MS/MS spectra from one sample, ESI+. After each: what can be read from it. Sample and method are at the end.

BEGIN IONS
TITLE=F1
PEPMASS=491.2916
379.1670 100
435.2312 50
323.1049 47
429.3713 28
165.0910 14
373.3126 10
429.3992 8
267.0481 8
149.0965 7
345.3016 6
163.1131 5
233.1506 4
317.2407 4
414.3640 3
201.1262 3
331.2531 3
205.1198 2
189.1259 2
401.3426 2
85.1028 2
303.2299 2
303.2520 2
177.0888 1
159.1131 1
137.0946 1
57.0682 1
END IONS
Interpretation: Formula candidates: C27H43N2O4S+, score 0.14. Losses from the precursor: C4H8 to 435.2312. It comes off at 0.4 min.

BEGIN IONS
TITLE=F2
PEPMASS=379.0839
133.0641 100 C9H9O+
235.1101 41 C17H15O+ (CH4O6S lost)
107.0496 40 C7H7O+
263.0998 38
213.0244 32
187.0095 16
281.1237 10
281.1119 5
END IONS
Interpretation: [M+H]+ of C18H18O7S; a weak lead is Enterolactone 3''-sulfate, O=C1OCC(Cc2cccc(OS(=O)(=O)O)c2)C1Cc1cccc(O)c1 or something close to it. It comes off at 0.4 min.
Ranked candidates for C18H18O7S [M+H]+: Enterolactone 3'-sulfate, O=C1OCC(Cc2cccc(O)c2)C1Cc1cccc(OS(=O)(=O)O)c1: 0.30; Enterolactone 3''-sulfate, O=C1OCC(Cc2cccc(OS(=O)(=O)O)c2)C1Cc1cccc(O)c1: 0.22; other: 0.48

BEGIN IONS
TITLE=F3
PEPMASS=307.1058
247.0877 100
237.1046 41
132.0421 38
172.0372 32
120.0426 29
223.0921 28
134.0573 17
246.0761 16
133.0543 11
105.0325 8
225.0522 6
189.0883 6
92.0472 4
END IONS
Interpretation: Formula candidates: C10H19N4O5S+, score 0.08. Losses from the precursor: C2H4O2 to 247.0877. It comes off at 0.4 min.

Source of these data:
Preparation in this study: UPLC-QTOF-MS of vinegar, positive mode.
Study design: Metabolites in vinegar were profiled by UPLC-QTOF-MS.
Method: positive mode UPLC-QTOF
Run type: pooled QC
Project: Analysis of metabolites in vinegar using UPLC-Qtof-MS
Keywords: vinegar
